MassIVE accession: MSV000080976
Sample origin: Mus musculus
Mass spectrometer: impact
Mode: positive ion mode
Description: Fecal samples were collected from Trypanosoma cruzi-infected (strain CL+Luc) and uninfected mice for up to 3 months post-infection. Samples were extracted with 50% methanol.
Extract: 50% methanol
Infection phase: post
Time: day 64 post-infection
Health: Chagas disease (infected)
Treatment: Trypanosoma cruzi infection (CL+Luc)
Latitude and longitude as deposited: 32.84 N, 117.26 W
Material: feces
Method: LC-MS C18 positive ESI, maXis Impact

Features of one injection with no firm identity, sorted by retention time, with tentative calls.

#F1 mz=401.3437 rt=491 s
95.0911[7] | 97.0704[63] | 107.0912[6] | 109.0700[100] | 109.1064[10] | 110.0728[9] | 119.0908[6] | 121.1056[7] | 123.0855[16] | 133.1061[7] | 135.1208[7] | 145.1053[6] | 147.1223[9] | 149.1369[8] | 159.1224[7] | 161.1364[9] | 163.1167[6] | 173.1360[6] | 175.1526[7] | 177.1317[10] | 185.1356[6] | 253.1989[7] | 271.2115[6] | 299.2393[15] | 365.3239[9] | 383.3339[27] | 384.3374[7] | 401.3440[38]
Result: C27H45O2+; most likely C27H44O2 as [M+H]+. No structure assigned. Much of the strong signal is not assigned to this ion.

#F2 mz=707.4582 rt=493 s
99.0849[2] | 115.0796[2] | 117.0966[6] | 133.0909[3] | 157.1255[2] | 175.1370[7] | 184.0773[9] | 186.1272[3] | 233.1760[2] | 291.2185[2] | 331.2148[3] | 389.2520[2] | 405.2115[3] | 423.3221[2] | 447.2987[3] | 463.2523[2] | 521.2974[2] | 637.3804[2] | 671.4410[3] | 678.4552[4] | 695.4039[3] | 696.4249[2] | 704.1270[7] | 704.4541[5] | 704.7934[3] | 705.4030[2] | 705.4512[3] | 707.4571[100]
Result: Ion formula probably C34H68NaO13+. This scan alone may not settle the call.

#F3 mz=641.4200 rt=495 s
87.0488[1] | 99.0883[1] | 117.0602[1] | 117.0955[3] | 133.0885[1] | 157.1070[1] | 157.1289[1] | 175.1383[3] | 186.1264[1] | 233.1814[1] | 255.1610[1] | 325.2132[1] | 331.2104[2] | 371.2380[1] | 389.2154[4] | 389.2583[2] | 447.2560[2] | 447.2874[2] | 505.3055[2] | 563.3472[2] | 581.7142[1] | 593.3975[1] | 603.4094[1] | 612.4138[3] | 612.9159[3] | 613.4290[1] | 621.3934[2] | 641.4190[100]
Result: Precursor loses CO to 613.4290.

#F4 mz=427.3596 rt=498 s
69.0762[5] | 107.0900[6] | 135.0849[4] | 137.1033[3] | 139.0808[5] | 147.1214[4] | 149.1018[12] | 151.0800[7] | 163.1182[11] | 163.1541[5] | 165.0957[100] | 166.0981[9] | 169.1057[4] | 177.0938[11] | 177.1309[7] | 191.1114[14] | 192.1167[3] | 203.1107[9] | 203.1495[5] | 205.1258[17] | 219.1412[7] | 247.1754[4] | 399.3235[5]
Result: The ion is C29H47O2+. This scan alone may not settle the call. Much of the strong signal is not assigned to this ion.

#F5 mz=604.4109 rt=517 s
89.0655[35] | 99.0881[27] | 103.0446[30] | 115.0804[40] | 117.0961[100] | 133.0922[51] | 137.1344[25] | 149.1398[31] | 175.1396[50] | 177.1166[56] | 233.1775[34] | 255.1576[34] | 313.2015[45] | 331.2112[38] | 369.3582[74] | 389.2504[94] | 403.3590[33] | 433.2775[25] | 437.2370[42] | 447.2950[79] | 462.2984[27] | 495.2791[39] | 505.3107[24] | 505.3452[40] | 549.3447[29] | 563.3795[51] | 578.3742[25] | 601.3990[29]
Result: Fragments with one fitting formula: 149.1398 C5H17N4O+, 137.1344 C10H17+.

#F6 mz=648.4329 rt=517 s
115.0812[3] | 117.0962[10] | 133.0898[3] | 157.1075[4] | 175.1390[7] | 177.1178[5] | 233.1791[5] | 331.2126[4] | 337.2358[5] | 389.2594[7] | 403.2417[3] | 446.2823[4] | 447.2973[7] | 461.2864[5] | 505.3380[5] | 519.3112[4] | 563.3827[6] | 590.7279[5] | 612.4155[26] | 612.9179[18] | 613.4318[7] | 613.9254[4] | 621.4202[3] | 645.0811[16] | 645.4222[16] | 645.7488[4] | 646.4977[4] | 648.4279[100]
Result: Precursor loses HCN to 621.4202, 2 H2O to 612.4155.

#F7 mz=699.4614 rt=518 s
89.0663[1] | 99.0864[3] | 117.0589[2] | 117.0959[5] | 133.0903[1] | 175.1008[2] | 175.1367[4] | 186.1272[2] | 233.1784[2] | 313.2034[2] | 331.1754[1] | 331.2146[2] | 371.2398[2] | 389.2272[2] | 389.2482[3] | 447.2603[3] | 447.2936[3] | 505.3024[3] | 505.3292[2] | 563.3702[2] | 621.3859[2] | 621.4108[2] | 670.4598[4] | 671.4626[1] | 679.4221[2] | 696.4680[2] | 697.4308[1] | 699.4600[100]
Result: Precursor loses C6H6 to 621.4108.

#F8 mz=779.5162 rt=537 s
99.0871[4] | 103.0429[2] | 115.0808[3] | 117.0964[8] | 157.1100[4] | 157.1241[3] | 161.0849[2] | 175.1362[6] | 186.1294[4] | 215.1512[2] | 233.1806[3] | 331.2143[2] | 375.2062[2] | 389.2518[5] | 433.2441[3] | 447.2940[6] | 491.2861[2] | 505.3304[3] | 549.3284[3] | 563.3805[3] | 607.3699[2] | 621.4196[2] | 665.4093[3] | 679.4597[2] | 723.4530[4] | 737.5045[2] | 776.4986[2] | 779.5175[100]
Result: Precursor loses C2H2O to 737.5045, C4H8 to 723.4530.

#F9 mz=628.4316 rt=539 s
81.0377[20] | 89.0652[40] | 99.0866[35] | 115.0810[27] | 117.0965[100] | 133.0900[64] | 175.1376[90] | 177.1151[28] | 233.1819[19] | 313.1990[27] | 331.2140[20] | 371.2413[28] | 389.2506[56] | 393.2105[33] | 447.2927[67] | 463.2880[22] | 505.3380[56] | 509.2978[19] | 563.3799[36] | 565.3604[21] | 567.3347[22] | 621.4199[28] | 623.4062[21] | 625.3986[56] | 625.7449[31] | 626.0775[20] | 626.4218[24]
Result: Likely siloxane background ion. This scan alone may not settle the call. Estimated probability 0.93.

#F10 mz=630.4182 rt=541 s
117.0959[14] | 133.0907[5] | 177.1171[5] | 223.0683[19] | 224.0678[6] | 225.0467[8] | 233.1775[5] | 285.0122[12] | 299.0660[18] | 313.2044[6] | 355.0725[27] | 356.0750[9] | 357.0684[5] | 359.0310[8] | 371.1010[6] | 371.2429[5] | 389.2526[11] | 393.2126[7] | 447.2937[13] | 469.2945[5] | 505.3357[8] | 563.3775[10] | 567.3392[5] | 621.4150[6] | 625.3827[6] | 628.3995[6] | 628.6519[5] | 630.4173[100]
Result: Likely siloxane background ion. Estimated probability 0.95.

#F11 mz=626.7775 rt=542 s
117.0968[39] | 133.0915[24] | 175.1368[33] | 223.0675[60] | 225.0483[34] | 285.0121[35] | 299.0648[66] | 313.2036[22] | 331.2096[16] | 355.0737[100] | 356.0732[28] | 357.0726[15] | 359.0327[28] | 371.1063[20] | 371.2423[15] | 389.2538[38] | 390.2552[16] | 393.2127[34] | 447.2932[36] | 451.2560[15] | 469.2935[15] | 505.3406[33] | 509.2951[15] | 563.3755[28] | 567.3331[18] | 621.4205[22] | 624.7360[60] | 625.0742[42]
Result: Likely siloxane background ion. Estimated probability 0.95.

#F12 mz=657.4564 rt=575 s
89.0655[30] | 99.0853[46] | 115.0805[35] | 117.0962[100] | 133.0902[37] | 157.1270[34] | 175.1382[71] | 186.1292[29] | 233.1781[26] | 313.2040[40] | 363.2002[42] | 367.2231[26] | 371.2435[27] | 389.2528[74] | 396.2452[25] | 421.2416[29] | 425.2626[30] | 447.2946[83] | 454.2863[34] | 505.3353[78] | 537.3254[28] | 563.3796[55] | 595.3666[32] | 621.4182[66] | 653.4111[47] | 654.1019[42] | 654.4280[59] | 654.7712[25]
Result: Ion formula probably C34H66NaO10+. This spectrum alone may not be enough to confirm it. Much of the strong signal is not assigned to this ion.

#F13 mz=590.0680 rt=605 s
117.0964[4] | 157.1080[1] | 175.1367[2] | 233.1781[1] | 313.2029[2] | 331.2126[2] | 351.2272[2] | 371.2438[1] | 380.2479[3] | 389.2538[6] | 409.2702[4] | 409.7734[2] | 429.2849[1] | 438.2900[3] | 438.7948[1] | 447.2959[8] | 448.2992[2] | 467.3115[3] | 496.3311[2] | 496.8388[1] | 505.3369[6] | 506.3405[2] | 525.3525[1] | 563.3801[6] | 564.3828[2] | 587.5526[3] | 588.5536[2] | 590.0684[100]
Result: Likely inorganic or metal-containing ion. This scan alone may not settle the call. Estimated probability 0.78.

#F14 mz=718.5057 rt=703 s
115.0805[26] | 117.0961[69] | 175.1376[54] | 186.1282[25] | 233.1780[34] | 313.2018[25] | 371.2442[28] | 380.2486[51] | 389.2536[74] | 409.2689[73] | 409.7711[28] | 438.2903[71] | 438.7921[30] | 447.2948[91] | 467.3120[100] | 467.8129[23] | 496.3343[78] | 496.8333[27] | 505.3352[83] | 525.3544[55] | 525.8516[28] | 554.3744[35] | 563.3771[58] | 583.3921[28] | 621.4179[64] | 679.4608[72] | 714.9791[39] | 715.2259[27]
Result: Tentative formulas, best first: C38H73NO9P+, score 0.24.

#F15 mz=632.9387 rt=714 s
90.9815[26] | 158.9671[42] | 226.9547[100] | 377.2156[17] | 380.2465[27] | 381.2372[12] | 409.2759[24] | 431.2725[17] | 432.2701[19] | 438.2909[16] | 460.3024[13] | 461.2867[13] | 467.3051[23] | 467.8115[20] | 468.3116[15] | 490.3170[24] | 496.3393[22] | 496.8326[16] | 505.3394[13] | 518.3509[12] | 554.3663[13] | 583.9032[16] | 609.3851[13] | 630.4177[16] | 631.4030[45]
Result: Likely inorganic or metal-containing ion. This scan alone may not settle the call. Estimated probability 0.76.

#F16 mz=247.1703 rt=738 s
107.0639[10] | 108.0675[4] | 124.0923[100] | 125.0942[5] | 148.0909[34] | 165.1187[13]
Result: Ion formula probably C12H19N6+. This scan alone may not settle the call. Much of the strong signal is not assigned to this ion.

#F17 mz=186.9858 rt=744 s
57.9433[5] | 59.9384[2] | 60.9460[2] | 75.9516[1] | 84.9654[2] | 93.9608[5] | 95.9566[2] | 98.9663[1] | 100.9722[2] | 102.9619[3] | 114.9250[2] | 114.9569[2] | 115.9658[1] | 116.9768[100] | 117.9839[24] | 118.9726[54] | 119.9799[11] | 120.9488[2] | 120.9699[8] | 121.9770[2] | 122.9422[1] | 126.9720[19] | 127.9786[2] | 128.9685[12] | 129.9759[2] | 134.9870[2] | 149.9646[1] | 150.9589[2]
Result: Likely inorganic or metal-containing ion. Estimated probability 0.80.

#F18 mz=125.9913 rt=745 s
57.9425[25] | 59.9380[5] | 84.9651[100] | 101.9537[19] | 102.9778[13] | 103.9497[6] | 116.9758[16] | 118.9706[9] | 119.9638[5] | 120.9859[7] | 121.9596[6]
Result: Likely inorganic or metal-containing ion. Estimated probability 0.80.

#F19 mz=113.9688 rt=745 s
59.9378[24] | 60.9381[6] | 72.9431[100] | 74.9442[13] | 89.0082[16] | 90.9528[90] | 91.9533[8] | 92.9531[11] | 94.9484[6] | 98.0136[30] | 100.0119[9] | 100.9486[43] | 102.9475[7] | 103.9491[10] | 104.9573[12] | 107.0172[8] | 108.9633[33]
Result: Likely inorganic or metal-containing ion. Estimated probability 0.80.

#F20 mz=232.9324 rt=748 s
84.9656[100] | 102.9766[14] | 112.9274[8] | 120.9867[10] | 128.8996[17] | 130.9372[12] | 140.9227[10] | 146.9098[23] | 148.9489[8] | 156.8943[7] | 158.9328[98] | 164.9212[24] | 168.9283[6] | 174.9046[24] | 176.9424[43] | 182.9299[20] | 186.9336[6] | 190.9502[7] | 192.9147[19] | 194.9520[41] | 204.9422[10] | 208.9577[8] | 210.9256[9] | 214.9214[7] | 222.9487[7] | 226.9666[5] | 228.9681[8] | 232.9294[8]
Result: Likely inorganic or metal-containing ion. Estimated probability 0.80.

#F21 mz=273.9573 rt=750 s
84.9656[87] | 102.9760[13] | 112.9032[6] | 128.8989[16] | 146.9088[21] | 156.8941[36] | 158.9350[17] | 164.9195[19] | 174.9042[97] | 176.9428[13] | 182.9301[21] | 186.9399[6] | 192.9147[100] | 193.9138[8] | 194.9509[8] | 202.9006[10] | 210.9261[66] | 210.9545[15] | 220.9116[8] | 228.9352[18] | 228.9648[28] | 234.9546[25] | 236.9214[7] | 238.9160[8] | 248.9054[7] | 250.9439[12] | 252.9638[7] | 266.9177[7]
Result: Likely inorganic or metal-containing ion. Estimated probability 0.80.
